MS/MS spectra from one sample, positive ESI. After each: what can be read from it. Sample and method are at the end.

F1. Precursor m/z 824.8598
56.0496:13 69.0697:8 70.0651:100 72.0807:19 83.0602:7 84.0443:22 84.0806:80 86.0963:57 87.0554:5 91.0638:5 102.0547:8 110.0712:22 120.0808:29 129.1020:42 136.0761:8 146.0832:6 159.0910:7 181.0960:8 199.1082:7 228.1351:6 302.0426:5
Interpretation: By mass alone: 159.0910 C10H11N2+, 136.0761 C8H10NO+, 129.1020 C6H13N2O+, 120.0808 C8H10N+, 110.0712 C5H8N3+, 102.0547 C4H8NO2+, 87.0554 C3H7N2O+, 86.0963 C5H12N+, 84.0806 C5H10N+, 84.0443 C4H6NO+, 83.0602 C4H7N2+, 72.0807 C4H10N+, 70.0651 C4H8N+, 69.0697 C5H9+, 56.0496 C3H6N+. Formula: undetermined. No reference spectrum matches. RT = 4.7 min

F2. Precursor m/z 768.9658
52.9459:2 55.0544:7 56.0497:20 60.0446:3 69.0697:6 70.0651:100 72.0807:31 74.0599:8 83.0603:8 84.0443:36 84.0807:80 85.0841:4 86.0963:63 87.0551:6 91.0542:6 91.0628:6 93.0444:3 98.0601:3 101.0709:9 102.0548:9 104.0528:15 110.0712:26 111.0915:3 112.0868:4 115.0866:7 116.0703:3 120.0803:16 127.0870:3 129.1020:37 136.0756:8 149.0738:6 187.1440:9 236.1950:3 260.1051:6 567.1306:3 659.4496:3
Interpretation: By mass alone: 136.0756 C8H10NO+, 129.1020 C6H13N2O+, 120.0803 C8H10N+, 115.0866 C5H11N2O+, 110.0712 C5H8N3+, 102.0548 C4H8NO2+, 101.0709 C4H9N2O+, 91.0542 C7H7+, 87.0551 C3H7N2O+, 86.0963 C5H12N+, 84.0807 C5H10N+, 84.0443 C4H6NO+, 83.0603 C4H7N2+, 74.0599 C3H8NO+, 72.0807 C4H10N+, 70.0651 C4H8N+, 69.0697 C5H9+, 56.0497 C3H6N+, 55.0544 C4H7+. Formula: undetermined. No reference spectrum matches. RT = 4.8 min

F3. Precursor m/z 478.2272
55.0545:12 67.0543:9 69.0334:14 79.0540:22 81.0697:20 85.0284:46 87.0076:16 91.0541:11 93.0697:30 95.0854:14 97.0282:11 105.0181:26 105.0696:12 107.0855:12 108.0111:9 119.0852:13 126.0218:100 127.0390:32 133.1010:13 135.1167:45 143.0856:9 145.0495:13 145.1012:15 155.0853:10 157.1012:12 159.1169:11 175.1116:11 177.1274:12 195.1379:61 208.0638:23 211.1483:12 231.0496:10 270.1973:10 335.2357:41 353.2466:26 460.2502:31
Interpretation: By mass alone: 159.1169 C12H15+, 157.1012 C12H13+, 155.0853 C12H11+, 145.1012 C11H13+, 145.0495 C6H9O4+, 143.0856 C11H11+, 135.1167 C10H15+, 133.1010 C10H13+, 127.0390 C6H7O3+, 119.0852 C9H11+, 107.0855 C8H11+, 105.0696 C8H9+, 105.0181 C3H5O4+, 97.0282 C5H5O2+, 95.0854 C7H11+, 93.0697 C7H9+, 91.0541 C7H7+, 87.0076 C3H3O3+, 85.0284 C4H5O2+, 81.0697 C6H9+, 79.0540 C6H7+, 69.0334 C4H5O+, 67.0543 C5H7+, 55.0545 C4H7+. Formula: undetermined. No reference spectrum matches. RT = 4.8 min

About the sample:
Organism: Mus musculus
MS platform: Q Exactive
Extract: 70% methanol
Material: ileum
Study: BAAT knockout mouse metabolome
Keywords: Mouse, bile acid, BAAT
